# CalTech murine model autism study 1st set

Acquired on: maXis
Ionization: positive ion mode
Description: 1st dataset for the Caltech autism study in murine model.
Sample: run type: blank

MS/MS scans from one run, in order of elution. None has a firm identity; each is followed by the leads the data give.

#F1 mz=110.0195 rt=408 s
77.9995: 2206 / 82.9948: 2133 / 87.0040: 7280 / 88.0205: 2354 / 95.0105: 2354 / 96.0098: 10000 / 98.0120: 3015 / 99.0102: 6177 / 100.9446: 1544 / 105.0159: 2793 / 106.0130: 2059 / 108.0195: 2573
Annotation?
Probably not a sample metabolite as such: magnesium adduct ion, MgC2H7O2Na+. This scan alone may not settle the call. Estimated probability 0.80.

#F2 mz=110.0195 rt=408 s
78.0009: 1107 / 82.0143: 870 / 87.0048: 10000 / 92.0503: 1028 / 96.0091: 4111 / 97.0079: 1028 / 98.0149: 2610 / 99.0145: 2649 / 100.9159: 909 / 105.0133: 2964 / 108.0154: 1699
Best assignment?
Probably not a sample metabolite as such: magnesium adduct ion, MgC2H7O2Na+. Estimated probability 0.81.

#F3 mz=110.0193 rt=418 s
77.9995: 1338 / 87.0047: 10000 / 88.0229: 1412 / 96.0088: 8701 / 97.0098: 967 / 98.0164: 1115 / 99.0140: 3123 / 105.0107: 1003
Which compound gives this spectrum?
Probably not a sample metabolite as such: magnesium adduct ion, MgC2H7O2Na+. Estimated probability 0.81.

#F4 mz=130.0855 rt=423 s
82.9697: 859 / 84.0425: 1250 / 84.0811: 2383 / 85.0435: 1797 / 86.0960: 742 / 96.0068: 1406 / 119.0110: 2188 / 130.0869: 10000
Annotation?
Likely formula C6H11NO2 ([M+H]+, ion C6H12NO2+).

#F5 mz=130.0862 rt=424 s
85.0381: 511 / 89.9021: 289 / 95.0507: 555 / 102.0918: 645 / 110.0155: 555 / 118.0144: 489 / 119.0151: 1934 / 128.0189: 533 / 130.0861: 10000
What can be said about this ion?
Likely formula C6H11NO2 ([M+H]+, ion C6H12NO2+).

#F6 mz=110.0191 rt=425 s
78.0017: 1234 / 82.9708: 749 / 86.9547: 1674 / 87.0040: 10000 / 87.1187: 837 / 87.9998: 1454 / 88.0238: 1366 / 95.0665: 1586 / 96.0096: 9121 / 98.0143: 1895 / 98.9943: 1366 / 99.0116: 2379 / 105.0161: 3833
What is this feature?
Probably not a sample metabolite as such: magnesium adduct ion, MgC2H7O2Na+. This scan alone may not settle the call. Estimated probability 0.80.

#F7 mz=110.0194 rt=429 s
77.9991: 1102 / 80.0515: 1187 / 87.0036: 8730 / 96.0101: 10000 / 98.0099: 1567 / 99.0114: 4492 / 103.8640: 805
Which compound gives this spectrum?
Probably not a sample metabolite as such: magnesium adduct ion, MgC2H7O2Na+. Estimated probability 0.81.

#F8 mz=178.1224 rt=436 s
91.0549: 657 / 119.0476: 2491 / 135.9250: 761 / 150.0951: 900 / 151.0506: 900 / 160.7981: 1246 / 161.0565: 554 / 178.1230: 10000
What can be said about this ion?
Composition C11H16NO+; not identified further.

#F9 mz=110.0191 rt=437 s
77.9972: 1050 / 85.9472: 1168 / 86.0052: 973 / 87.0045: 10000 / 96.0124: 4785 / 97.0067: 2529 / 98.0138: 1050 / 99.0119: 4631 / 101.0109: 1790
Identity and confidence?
Probably not a sample metabolite as such: magnesium adduct ion, MgC2H7O2Na+. Estimated probability 0.81.

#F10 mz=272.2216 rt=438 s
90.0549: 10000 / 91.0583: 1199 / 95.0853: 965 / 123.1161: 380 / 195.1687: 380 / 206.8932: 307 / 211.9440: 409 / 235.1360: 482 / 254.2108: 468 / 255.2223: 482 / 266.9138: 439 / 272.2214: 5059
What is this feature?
Composition C15H30NO3+; not identified further. This scan alone may not settle the call. Estimated probability 0.98.
Assigned peaks: 90.0549 = C3H8NO2+ (loss of C12H22O); 95.0853 = C7H11+ (loss of C8H19NO3); 254.2108 = C15H28NO2+ (loss of H2O); 272.2214 = C15H30NO3+ precursor
Chance of each structure for C15H29NO3 [M+H]+: 2-(dodecanoylamino)propanoic acid, CCCCCCCCCCCC(=O)NC(C)C(=O)O, p=0.10; N-Dodecanoyl-N-methylglycine, CCCCCCCCCCCC(=O)N(C)CC(=O)O, p=0.06; something else, p=0.84

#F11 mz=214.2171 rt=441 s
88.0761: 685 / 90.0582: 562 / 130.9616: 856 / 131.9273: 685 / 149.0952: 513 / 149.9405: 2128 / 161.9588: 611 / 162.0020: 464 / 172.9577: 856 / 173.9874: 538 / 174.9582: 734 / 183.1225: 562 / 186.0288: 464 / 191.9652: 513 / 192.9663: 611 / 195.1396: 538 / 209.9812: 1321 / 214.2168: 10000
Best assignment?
Tentative composition C13H28NO+. This spectrum alone may not be enough to confirm it.

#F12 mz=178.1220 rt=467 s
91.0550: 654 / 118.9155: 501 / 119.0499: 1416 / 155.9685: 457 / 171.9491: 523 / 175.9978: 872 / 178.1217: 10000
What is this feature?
Composition C11H16NO+; not identified further.

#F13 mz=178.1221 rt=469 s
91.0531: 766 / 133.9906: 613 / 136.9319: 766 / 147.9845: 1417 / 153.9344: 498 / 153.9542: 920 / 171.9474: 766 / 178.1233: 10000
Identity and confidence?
Tentative composition C11H16NO+.

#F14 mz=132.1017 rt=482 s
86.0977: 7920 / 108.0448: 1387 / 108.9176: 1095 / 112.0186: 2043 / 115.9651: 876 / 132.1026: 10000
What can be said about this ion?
Composition C6H14NO2+; not identified further. This scan alone may not settle the call.

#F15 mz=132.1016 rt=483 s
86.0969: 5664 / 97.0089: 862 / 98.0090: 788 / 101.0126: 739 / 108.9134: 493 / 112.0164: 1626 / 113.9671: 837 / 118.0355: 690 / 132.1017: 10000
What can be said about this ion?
Likely formula C6H13NO2 ([M+H]+, ion C6H14NO2+). Class: Carboxylic acids and derivatives. This scan alone may not settle the call. Estimated probability 0.93.
Assigned peaks: 86.0969 = C5H12N+ (loss of CH2O2); 132.1017 = C6H14NO2+ precursor
Chance of each structure for C6H13NO2 [M+H]+: Leucine, CC(C)CC(N)C(=O)O, p=0.47; Isoleucine, CCC(C)C(N)C(=O)O, p=0.06; something else, p=0.47

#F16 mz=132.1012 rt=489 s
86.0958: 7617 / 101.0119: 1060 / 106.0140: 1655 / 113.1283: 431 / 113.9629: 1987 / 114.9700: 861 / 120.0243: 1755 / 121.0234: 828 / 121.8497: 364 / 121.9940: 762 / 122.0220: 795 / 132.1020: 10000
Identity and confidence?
Composition C6H14NO2+; not identified further. This scan alone may not settle the call.

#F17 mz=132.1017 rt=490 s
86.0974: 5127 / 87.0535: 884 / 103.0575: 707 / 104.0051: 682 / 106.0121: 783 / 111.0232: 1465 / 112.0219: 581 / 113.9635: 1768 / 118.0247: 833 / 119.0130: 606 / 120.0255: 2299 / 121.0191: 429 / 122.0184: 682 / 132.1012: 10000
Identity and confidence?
Composition C6H14NO2+; not identified further.

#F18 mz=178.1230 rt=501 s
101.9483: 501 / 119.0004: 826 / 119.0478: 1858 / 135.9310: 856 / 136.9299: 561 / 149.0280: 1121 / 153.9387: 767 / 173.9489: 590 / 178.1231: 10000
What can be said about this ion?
Composition C11H16NO+; not identified further. This scan alone may not settle the call.

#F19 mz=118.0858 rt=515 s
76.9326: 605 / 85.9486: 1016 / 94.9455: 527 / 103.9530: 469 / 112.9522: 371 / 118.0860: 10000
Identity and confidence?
Tentative composition C5H12NO2+.

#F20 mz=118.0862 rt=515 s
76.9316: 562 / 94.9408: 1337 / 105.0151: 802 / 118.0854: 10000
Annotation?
Tentative composition C5H12NO2+.

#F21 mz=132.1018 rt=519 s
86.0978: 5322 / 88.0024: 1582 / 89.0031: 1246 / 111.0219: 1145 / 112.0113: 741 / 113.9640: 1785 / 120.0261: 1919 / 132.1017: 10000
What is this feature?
Composition C6H14NO2+; not identified further. This scan alone may not settle the call.

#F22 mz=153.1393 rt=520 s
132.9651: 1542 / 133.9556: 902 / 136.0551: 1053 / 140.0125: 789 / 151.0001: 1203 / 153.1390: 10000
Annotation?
Tentative composition C9H17N2+. This scan alone may not settle the call.

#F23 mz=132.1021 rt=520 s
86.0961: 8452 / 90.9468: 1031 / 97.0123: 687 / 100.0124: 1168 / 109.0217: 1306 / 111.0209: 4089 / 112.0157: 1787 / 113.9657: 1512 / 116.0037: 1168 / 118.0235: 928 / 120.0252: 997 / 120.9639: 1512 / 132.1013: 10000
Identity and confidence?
[M+H]+ of C6H13NO2; a weak lead is Leucine, CC(C)CC(N)C(=O)O or something close to it.

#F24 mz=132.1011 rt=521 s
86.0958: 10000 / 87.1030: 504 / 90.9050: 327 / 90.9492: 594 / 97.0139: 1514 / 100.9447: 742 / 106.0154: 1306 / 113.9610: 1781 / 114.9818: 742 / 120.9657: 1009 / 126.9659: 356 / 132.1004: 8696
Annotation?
[M+H]+ of C6H13NO2; a weak lead is Leucine, CC(C)CC(N)C(=O)O or something close to it. This scan alone may not settle the call. Estimated probability 0.57.
Assigned peaks: 86.0958 = C5H12N+ (loss of CH2O2); 132.1004 = C6H14NO2+ precursor
Chance of each structure for C6H13NO2 [M+H]+: Leucine, CC(C)CC(N)C(=O)O, p=0.57; Isoleucine, CCC(C)C(N)C(=O)O, p=0.06; something else, p=0.37

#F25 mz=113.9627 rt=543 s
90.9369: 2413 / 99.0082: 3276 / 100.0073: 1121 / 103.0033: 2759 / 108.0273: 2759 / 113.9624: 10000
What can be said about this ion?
Probably not a sample metabolite as such: iron adduct ion, FeC2H4NO+. This scan alone may not settle the call. Estimated probability 0.85.
